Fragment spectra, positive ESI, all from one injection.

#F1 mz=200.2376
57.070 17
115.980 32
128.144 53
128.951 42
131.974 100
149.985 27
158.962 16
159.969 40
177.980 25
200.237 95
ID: Ion formula probably C13H30N+. A better scan would help confirm this. Some main peaks are unassigned, so the spectrum may be mixed. Eluted at 4.3 min.

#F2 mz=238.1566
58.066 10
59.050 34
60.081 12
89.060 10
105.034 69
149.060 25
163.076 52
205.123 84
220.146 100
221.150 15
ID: Formula candidates: C10H25NO3P+ (72% of fragment height). The first would be C10H24NO3P as [M+H]+. Assuming C10H25NO3P+: assigned ions: 60.081 C3H10N+, 58.066 C3H8N+. Neutral losses: H2O to 220.146. Eluted at 4.3 min.

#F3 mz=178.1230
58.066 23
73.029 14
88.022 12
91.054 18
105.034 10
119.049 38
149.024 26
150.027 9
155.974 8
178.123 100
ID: Ion formula probably C11H16NO+. Eluted at 4.3 min.

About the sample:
Source: Mus musculus
MS platform: Q Exactive
Study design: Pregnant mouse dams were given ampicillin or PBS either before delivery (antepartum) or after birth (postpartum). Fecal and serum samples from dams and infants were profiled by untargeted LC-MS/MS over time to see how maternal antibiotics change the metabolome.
Material: feces
Method: C18 positive mode DDA Q Exactive
Project: Maternal Infant Mouse Antibiotics
MassIVE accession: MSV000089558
